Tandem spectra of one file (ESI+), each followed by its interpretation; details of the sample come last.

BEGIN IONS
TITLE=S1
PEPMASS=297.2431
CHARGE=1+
43.054 21 C3H7+
55.054 100 C4H7+
67.054 68 C5H7+
69.069 20 C5H9+
71.048 26 C4H7O+
79.053 32 C6H7+
81.069 44 C6H9+
91.053 24 C7H7+
93.069 24 C7H9+
95.085 76 C7H11+
END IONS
Tentatively the lipid FA 18:2;O (C18H32O3, [M+H]+). It comes off at 3.8 min.

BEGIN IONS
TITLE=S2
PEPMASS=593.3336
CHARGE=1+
180.102 9 C10H14NO2+
301.155 10 C17H21N2O3+
303.170 32 C17H23N2O3+
305.185 1
343.165 4 C19H23N2O4+
344.173 10 C19H24N2O4+•
468.249 12 C26H34N3O5+ loss of C7H11NO
469.256 7
593.333 100 C33H45N4O6+ precursor
END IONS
[M+H]+ of C33H44N4O6; a weak lead is Urobilinogen, CCC1=C(C)C(Cc2[nH]c(Cc3[nH]c(CC4NC(=O)C(C)=C4CC)c(C)c3CCC(=O)O)c(CCC(=O)O)c2C)NC1=O or something close to it. Likely class: Tetrapyrroles and derivatives. It comes off at 4.0 min.
Ranked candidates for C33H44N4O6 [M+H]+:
Urobilinogen, CCC1=C(C)C(Cc2[nH]c(Cc3[nH]c(CC4NC(=O)C(C)=C4CC)c(C)c3CCC(=O)O)c(CCC(=O)O)c2C)NC1=O, p=0.28
CCC1=C(C)C(Cc2[nH]c(Cc3[nH]c(CC4NC(=O)C(CC)=C4C)c(C)c3CCC(=O)O)c(CCC(=O)O)c2C)NC1=O, p=0.14
none of these, p=0.58

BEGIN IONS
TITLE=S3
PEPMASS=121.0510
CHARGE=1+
43.028 1
52.018 3 C3H2N+ loss of C2H3N3
67.029 12 C3H3N2+ loss of C2H2N2
77.038 1
79.054 2
94.040 49 C4H4N3+ loss of HCN
121.051 100 C5H5N4+ precursor
END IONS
[M+H]+ of C5H4N4, probably Purine, c1ncc2nc[nH]c2n1. It comes off at 4.3 min.
Ranked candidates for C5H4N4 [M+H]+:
Purine, c1ncc2nc[nH]c2n1, p=0.86
none of these, p=0.14

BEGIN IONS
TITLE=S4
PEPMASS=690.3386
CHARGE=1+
213.123 100 C10H17N2O3+
326.207 4 C16H28N3O4+
424.190 11 C20H30N3O5S+
442.200 5 C20H32N3O6S+
460.212 8
478.221 8
606.294 8
636.306 16 C30H46N5O8S+ loss of 3 H2O
672.327 11 C30H50N5O10S+ loss of H2O
690.338 10 C30H52N5O11S+ precursor
END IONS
C30H52N5O11S+; most likely C30H51N5O11S as [M+H]+. No structure assigned. This scan alone may not settle the call. It comes off at 4.4 min.
Ranked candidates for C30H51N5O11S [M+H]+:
CSCCC(NCC(=O)C(O)C(O)C(O)CO)C(=O)NC(C)C(=O)NC(CC(C)C)C(=O)N1CCCC1C(=O)N1CCCC1C(=O)O (in silico), p=0.16
none of these, p=0.84

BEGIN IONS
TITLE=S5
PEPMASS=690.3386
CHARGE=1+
70.065 18 C4H8N+
116.070 8 C5H10NO2+
213.123 100 C10H17N2O3+
248.094 5 C10H18NO4S+
281.095 5
283.111 4
301.121 11
311.105 9
329.116 20
347.126 5
END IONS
C30H52N5O11S+; most likely C30H51N5O11S as [M+H]+. No structure assigned. It comes off at 4.4 min.
Ranked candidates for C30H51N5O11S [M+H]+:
CSCCC(NCC(=O)C(O)C(O)C(O)CO)C(=O)NC(C)C(=O)NC(CC(C)C)C(=O)N1CCCC1C(=O)N1CCCC1C(=O)O (in silico), p=0.20
none of these, p=0.80

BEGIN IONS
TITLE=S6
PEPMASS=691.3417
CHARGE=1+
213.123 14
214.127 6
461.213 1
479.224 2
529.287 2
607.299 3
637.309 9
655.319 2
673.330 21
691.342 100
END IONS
Tentative composition C30H52N5O11S+. The selected precursor is its M+1 isotope peak. It comes off at 4.5 min.

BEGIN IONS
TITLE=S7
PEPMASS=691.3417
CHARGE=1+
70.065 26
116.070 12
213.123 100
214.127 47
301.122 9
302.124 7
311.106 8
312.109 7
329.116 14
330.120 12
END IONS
Tentative composition C30H52N5O11S+. The selected precursor is its M+1 isotope peak. It comes off at 4.5 min.

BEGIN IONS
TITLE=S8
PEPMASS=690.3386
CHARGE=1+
213.123 18 C10H17N2O3+
424.190 1
460.211 1 C20H34N3O7S+
478.220 2
528.284 2 C24H42N5O6S+ loss of C6H10O5
606.295 3 C29H44N5O7S+ loss of CH8O4
636.306 8 C30H46N5O8S+ loss of 3 H2O
654.316 1 C30H48N5O9S+ loss of 2 H2O
672.327 21 C30H50N5O10S+ loss of H2O
690.338 100 C30H52N5O11S+ precursor
END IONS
C30H52N5O11S+; most likely C30H51N5O11S as [M+H]+. No structure assigned. This scan alone may not settle the call. It comes off at 4.5 min.
Ranked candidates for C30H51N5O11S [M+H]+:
CSCCC(NCC(=O)C(O)C(O)C(O)CO)C(=O)NC(C)C(=O)NC(CC(C)C)C(=O)N1CCCC1C(=O)N1CCCC1C(=O)O (in silico), p=0.16
none of these, p=0.84

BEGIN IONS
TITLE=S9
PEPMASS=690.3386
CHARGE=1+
213.124 100 C10H17N2O3+
326.207 4 C16H28N3O4+
424.190 9 C20H30N3O5S+
442.200 4
460.211 6 C20H34N3O7S+
478.222 7
606.295 8 C29H44N5O7S+ loss of CH8O4
636.306 15 C30H46N5O8S+ loss of 3 H2O
672.327 11 C30H50N5O10S+ loss of H2O
690.338 10 C30H52N5O11S+ precursor
END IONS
C30H52N5O11S+; most likely C30H51N5O11S as [M+H]+. No structure assigned. This scan alone may not settle the call. It comes off at 4.5 min.
Ranked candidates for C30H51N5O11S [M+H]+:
CSCCC(NCC(=O)C(O)C(O)C(O)CO)C(=O)NC(C)C(=O)NC(CC(C)C)C(=O)N1CCCC1C(=O)N1CCCC1C(=O)O (in silico), p=0.16
none of these, p=0.84

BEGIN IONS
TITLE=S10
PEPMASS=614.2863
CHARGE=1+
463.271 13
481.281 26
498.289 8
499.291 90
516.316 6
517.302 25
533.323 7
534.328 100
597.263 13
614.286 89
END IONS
Tentative composition C26H49N2O10S2+. Likely class: Steroids and steroid derivatives. The selected precursor is its M+1 isotope peak. It comes off at 4.5 min.

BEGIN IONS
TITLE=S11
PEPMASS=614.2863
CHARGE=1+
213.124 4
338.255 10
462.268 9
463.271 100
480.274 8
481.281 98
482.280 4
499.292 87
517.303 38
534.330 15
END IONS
[M+NH4]+ of C26H45NO10S2; a weak lead is 3-Sulfocholyltaurine, CC(CCC(=O)NCCS(=O)(=O)O)C1CCC2C3C(O)CC4CC(OS(=O)(=O)O)CCC4(C)C3CC(O)C12C or something close to it. Likely class: Steroids and steroid derivatives. The selected precursor is its M+1 isotope peak. It comes off at 4.5 min.

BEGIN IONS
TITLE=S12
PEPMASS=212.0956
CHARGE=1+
41.038 38 C3H5+ loss of C4H13NO4S
44.049 11 C2H6N+ loss of C5H12O4S
45.033 67 C2H5O+ loss of C5H13NO3S
46.064 7 C2H8N+ loss of C5H10O4S
58.065 100 C3H8N+ dimethyliminium
59.049 7 C3H7O+ loss of C4H11NO3S
70.065 5 C4H8N+ loss of C3H10O4S
72.080 21 C4H10N+ loss of C3H8O4S
88.075 11 C4H10NO+ loss of C3H8O3S
123.010 4 C3H7O3S+ loss of C4H11NO
END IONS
[M]+ of C7H18NO4S, probably C[N+](C)(CCO)CCCS(=O)(=O)[O-]. Likely class: Organic sulfonic acids and derivatives. It comes off at 4.6 min.
Ranked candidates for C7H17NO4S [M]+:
C[N+](C)(CCO)CCCS(=O)(=O)[O-], p=0.81
none of these, p=0.19

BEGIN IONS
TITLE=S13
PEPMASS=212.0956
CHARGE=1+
41.038 63 C3H5+ loss of C4H13NO4S
44.049 12 C2H6N+ loss of C5H12O4S
45.033 66 C2H5O+ loss of C5H13NO3S
46.065 9 C2H8N+ loss of C5H10O4S
58.065 100 C3H8N+ dimethyliminium
59.049 8 C3H7O+ loss of C4H11NO3S
70.064 6 C4H8N+ loss of C3H10O4S
72.080 21 C4H10N+ loss of C3H8O4S
88.075 13 C4H10NO+ loss of C3H8O3S
123.010 4
END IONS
[M]+ of C7H18NO4S, probably C[N+](C)(CCO)CCCS(=O)(=O)[O-]. Likely class: Organic sulfonic acids and derivatives. It comes off at 4.6 min.
Ranked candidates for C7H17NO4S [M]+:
C[N+](C)(CCO)CCCS(=O)(=O)[O-], p=0.81
none of these, p=0.19

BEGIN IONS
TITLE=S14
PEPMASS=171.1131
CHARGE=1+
55.055 3
57.057 3
81.070 3
84.081 3
108.080 15 C7H10N+ loss of CH5NO2
114.090 4
125.107 100 C7H13N2+ loss of CH2O2
126.089 3
154.086 10 C8H12NO2+ loss of NH3
171.112 25 C8H15N2O2+ precursor
END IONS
C8H15N2O2+; most likely C8H14N2O2 as [M+H]+. No structure assigned. Likely class: Carboxylic acids and derivatives. It comes off at 4.8 min.

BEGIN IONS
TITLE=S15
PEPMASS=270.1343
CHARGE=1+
43.017 5 C2H3O+
57.034 3 C3H5O+
57.069 5 C4H9+
67.054 10 C5H7+
85.064 25 C5H9O+ loss of C8H11NO4
125.047 6
140.070 63 C7H10NO2+ loss of C6H10O3
212.096 4
224.128 60 C12H18NO3+ loss of CH2O2
270.133 100 C13H20NO5+ precursor
END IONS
C13H20NO5+; most likely C13H19NO5 as [M+H]+. No structure assigned. It comes off at 4.9 min.

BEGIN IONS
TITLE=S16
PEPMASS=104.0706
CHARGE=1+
44.049 27 C2H6N+ loss of C2H4O2
45.034 10 C2H5O+ loss of C2H5NO
57.033 32 C3H5O+ loss of CH5NO
58.064 11 C3H8N+ loss of CH2O2
60.081 14 C3H10N+ loss of CO2
77.012 7
77.038 8
86.060 100 C4H8NO+ loss of H2O
87.043 4 C4H7O2+ loss of NH3
104.070 56 C4H10NO2+ precursor
END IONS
[M+H]+ of C4H9NO2; a weak lead is 3-aminoisobutanoic acid, CC(CN)C(=O)O or something close to it. It comes off at 5.0 min.
Ranked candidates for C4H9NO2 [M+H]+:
3-aminoisobutanoic acid, CC(CN)C(=O)O, p=0.38
none of these, p=0.62

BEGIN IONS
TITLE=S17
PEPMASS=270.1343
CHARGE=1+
57.071 6 C4H9+
67.053 9 C5H7+
85.064 26 C5H9O+ loss of C8H11NO4
87.055 4
95.048 4 C6H7O+ loss of C7H13NO4
127.050 4
140.071 75 C7H10NO2+ loss of C6H10O3
193.132 8
224.127 64 C12H18NO3+ loss of CH2O2
270.134 100 C13H20NO5+ precursor
END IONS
C13H20NO5+; most likely C13H19NO5 as [M+H]+. No structure assigned. It comes off at 5.0 min.

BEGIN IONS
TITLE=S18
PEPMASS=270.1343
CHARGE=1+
41.038 25 C3H5+
43.017 21 C2H3O+
55.054 9 C4H7+
57.034 9 C3H5O+
57.070 33 C4H9+
67.054 49 C5H7+
85.064 12 C5H9O+ loss of C8H11NO4
110.070 8
125.047 100 C6H7NO2+•
140.070 27 C7H10NO2+ loss of C6H10O3
END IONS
C13H20NO5+; most likely C13H19NO5 as [M+H]+. No structure assigned. This scan alone may not settle the call. It comes off at 5.1 min.

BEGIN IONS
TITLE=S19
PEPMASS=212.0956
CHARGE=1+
41.038 46 C3H5+ loss of C4H13NO4S
44.049 14 C2H6N+ loss of C5H12O4S
45.033 29 C2H5O+ loss of C5H13NO3S
46.064 7 C2H8N+ loss of C5H10O4S
57.057 4
58.065 100 C3H8N+ dimethyliminium
59.049 7 C3H7O+ loss of C4H11NO3S
70.065 6 C4H8N+ loss of C3H10O4S
72.080 20 C4H10N+ loss of C3H8O4S
88.075 13 C4H10NO+ loss of C3H8O3S
END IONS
[M]+ of C7H18NO4S, probably C[N+](C)(CCO)CCCS(=O)(=O)[O-]. Likely class: Organic sulfonic acids and derivatives. It comes off at 5.1 min.
Ranked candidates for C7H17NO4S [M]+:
C[N+](C)(CCO)CCCS(=O)(=O)[O-], p=0.81
none of these, p=0.19

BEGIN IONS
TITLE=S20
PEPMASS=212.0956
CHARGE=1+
41.038 10 C3H5+ loss of C4H13NO4S
45.033 12 C2H5O+ loss of C5H13NO3S
46.065 7 C2H8N+ loss of C5H10O4S
58.065 10 C3H8N+ loss of C4H10O4S
59.049 9 C3H7O+ loss of C4H11NO3S
72.080 23 C4H10N+ loss of C3H8O4S
90.091 38 C4H12NO+ loss of C3H6O3S
123.011 35 C3H7O3S+ loss of C4H11NO
168.069 17 C5H14NO3S+ loss of C2H4O
212.095 100 C7H18NO4S+ precursor
END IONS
The ion is C7H18NO4S+. Likely class: Organic sulfonic acids and derivatives. It comes off at 5.1 min.
Ranked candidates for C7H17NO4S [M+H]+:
C[N+](C)(CCO)CCCS(=O)(=O)[O-], p=0.30
none of these, p=0.70

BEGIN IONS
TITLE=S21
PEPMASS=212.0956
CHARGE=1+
41.038 46 C3H5+ loss of C4H13NO4S
42.034 5 C2H4N+ loss of C5H14O4S
44.049 16 C2H6N+ loss of C5H12O4S
45.033 30 C2H5O+ loss of C5H13NO3S
46.065 8 C2H8N+ loss of C5H10O4S
58.065 100 C3H8N+ dimethyliminium
59.048 7 C3H7O+ loss of C4H11NO3S
72.080 20 C4H10N+ loss of C3H8O4S
88.076 14 C4H10NO+ loss of C3H8O3S
123.010 5 C3H7O3S+ loss of C4H11NO
END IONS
[M]+ of C7H18NO4S, probably C[N+](C)(CCO)CCCS(=O)(=O)[O-]. Likely class: Organic sulfonic acids and derivatives. It comes off at 5.1 min.
Ranked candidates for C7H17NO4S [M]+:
C[N+](C)(CCO)CCCS(=O)(=O)[O-], p=0.81
none of these, p=0.19

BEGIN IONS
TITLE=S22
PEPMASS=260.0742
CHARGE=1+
195.068 2
200.051 6
203.041 6
214.099 2
216.044 4
228.048 15 C13H10NOS+ loss of CH4O
230.028 2
245.050 100 C13H11NO2S+•
260.074 15 C14H14NO2S+ precursor
END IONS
C14H14NO2S+; most likely C14H13NO2S as [M+H]+. No structure assigned. It comes off at 5.2 min.

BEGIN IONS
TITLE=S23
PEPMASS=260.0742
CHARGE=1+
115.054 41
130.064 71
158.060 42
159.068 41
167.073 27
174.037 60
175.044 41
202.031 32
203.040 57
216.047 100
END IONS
Reads as calcium adduct ion (CaC8H18N3O2S+). It comes off at 5.2 min.

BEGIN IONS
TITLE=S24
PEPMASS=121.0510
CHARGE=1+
43.029 2
52.018 3 C3H2N+ loss of C2H3N3
67.029 11 C3H3N2+ loss of C2H2N2
94.040 47 C4H4N3+ loss of HCN
121.051 100 C5H5N4+ precursor
END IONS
[M+H]+ of C5H4N4, probably Purine, c1ncc2nc[nH]c2n1. It comes off at 5.2 min.
Ranked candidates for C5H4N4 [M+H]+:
Purine, c1ncc2nc[nH]c2n1, p=0.86
none of these, p=0.14

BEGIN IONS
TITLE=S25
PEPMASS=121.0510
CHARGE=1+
43.029 2
52.018 4 C3H2N+ loss of C2H3N3
67.029 10 C3H3N2+ loss of C2H2N2
94.040 46 C4H4N3+ loss of HCN
121.051 100 C5H5N4+ precursor
END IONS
[M+H]+ of C5H4N4, probably Purine, c1ncc2nc[nH]c2n1. It comes off at 5.3 min.
Ranked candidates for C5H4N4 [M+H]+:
Purine, c1ncc2nc[nH]c2n1, p=0.86
none of these, p=0.14

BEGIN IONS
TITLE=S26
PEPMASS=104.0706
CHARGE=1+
41.038 4
44.049 44 C2H6N+ loss of C2H4O2
45.034 5 C2H5O+ loss of C2H5NO
55.053 3
57.033 49 C3H5O+ loss of CH5NO
58.064 15 C3H8N+ loss of CH2O2
75.044 8 C3H7O2+ loss of CH3N
78.043 4
86.060 100 C4H8NO+ loss of H2O
104.070 23 C4H10NO2+ precursor
END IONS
[M+H]+ of C4H9NO2; best candidate, uncertain: 3-aminoisobutanoic acid, CC(CN)C(=O)O. It comes off at 5.5 min.
Ranked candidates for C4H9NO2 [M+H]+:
3-aminoisobutanoic acid, CC(CN)C(=O)O, p=0.67
none of these, p=0.33

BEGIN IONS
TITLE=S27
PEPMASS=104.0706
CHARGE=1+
41.038 23 C3H5+ loss of CH5NO2
43.018 4 C2H3O+ loss of C2H7NO
44.049 100 C2H6N+ loss of C2H4O2
44.996 9
45.034 31 C2H5O+ loss of C2H5NO
55.053 44
57.032 24 C3H5O+ loss of CH5NO
58.064 11
59.049 40 C3H7O+ loss of CH3NO
60.080 40 C3H10N+ loss of CO2
END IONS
[M+H]+ of C4H9NO2; probably 3-aminoisobutanoic acid, CC(CN)C(=O)O or a near isomer. Likely class: Carboxylic acids and derivatives. It comes off at 5.5 min.
Ranked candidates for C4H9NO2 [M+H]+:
3-aminoisobutanoic acid, CC(CN)C(=O)O, p=0.42
none of these, p=0.58

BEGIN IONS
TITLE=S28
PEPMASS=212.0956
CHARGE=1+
41.038 13 C3H5+ loss of C4H13NO4S
45.033 11 C2H5O+ loss of C5H13NO3S
46.065 7 C2H8N+ loss of C5H10O4S
58.065 9 C3H8N+ loss of C4H10O4S
59.049 10 C3H7O+ loss of C4H11NO3S
72.081 22 C4H10N+ loss of C3H8O4S
90.091 39 C4H12NO+ loss of C3H6O3S
123.011 40 C3H7O3S+ loss of C4H11NO
168.069 15 C5H14NO3S+ loss of C2H4O
212.095 100 C7H18NO4S+ precursor
END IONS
The ion is C7H18NO4S+. Likely class: Organic sulfonic acids and derivatives. It comes off at 5.6 min.
Ranked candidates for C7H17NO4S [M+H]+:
C[N+](C)(CCO)CCCS(=O)(=O)[O-], p=0.30
none of these, p=0.70

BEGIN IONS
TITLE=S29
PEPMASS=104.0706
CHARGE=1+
41.038 28 C3H5+ loss of CH5NO2
43.041 32
44.049 70 C2H6N+ loss of C2H4O2
44.997 19 CHO2+ loss of C3H9N
45.033 44 C2H5O+ loss of C2H5NO
45.057 17
57.033 100 C3H5O+ loss of CH5NO
58.064 26 C3H8N+ loss of CH2O2
59.072 18
60.080 13 C3H10N+ loss of CO2
END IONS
[M+H]+ of C4H9NO2; probably 3-aminoisobutanoic acid, CC(CN)C(=O)O or a near isomer. Likely class: Carboxylic acids and derivatives. It comes off at 5.6 min.
Ranked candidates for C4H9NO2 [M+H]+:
3-aminoisobutanoic acid, CC(CN)C(=O)O, p=0.44
none of these, p=0.56

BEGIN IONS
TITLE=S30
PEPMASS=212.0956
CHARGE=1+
41.038 11 C3H5+ loss of C4H13NO4S
45.033 10 C2H5O+ loss of C5H13NO3S
46.065 6 C2H8N+ loss of C5H10O4S
58.065 12 C3H8N+ loss of C4H10O4S
59.049 11 C3H7O+ loss of C4H11NO3S
72.081 23 C4H10N+ loss of C3H8O4S
90.091 37 C4H12NO+ loss of C3H6O3S
123.011 42 C3H7O3S+ loss of C4H11NO
168.069 16 C5H14NO3S+ loss of C2H4O
212.095 100 C7H18NO4S+ precursor
END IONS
The ion is C7H18NO4S+. Likely class: Organic sulfonic acids and derivatives. It comes off at 5.6 min.
Ranked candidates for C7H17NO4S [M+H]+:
C[N+](C)(CCO)CCCS(=O)(=O)[O-], p=0.30
none of these, p=0.70

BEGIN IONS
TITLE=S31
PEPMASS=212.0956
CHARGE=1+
41.038 49 C3H5+ loss of C4H13NO4S
44.049 19 C2H6N+ loss of C5H12O4S
45.033 32 C2H5O+ loss of C5H13NO3S
46.065 6 C2H8N+ loss of C5H10O4S
58.065 100 C3H8N+ dimethyliminium
59.049 9 C3H7O+ loss of C4H11NO3S
70.065 6 C4H8N+ loss of C3H10O4S
72.081 19 C4H10N+ loss of C3H8O4S
88.075 12 C4H10NO+ loss of C3H8O3S
123.011 5 C3H7O3S+ loss of C4H11NO
END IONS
[M]+ of C7H18NO4S, probably C[N+](C)(CCO)CCCS(=O)(=O)[O-]. Likely class: Organic sulfonic acids and derivatives. It comes off at 5.6 min.
Ranked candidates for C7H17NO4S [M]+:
C[N+](C)(CCO)CCCS(=O)(=O)[O-], p=0.81
none of these, p=0.19

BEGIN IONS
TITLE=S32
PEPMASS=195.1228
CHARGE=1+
45.033 100 C2H5O+ loss of C6H14O4
56.048 6
78.035 7
82.052 6
82.060 6
84.082 8
91.055 12 C7H7+ loss of CH12O5
97.029 8 C5H5O2+ loss of C3H14O3
121.077 11
123.055 6
END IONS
C8H19O5+; most likely C8H18O5 as [M+H]+. No structure assigned. It comes off at 5.7 min.

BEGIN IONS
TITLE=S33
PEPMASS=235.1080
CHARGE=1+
144.994 5
148.060 3
171.869 2
175.084 3
189.102 7 C11H13N2O+ loss of CH2O2
189.127 4
191.083 7
194.884 3
217.097 24 C12H13N2O2+ loss of H2O
235.107 100 C12H15N2O3+ precursor
END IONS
C12H15N2O3+; most likely C12H14N2O3 as [M+H]+. No structure assigned. It comes off at 5.7 min.

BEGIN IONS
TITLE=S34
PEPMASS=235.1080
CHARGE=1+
98.058 8
120.082 11 C8H10N+ loss of C4H5NO3
147.091 77 C9H11N2+ loss of C3H4O3
161.107 22 C10H13N2+ loss of C2H2O3
173.068 15
189.101 59 C11H13N2O+ loss of CH2O2
190.100 8
191.081 100 C10H11N2O2+ loss of C2H4O
217.097 76 C12H13N2O2+ loss of H2O
235.109 25 C12H15N2O3+ precursor
END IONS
[M+H]+ of C12H14N2O3; a weak lead is 4-(2-hydroxyethyl)-6,7-dimethyl-1H-quinoxaline-2,3-dione, Cc1cc2[nH]c(=O)c(=O)n(CCO)c2cc1C or something close to it. It comes off at 5.7 min.
Ranked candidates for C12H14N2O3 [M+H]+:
4-(2-hydroxyethyl)-6,7-dimethyl-1H-quinoxaline-2,3-dione, Cc1cc2[nH]c(=O)c(=O)n(CCO)c2cc1C, p=0.35
none of these, p=0.65

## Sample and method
Sample origin: Mus musculus
MS platform: Agilent 6545 series quadrupole
Preparation in this study: Feces extracted with methanol-water (3:1) with 13C/15N internal standards; ZIC-pHILIC HILIC LC, Agilent 6545 QTOF, positive mode, data-dependent MS/MS, m/z 85-1200.
Mouse group: A
Strain: C57BL/6
Time: day 5
Material: feces
Study: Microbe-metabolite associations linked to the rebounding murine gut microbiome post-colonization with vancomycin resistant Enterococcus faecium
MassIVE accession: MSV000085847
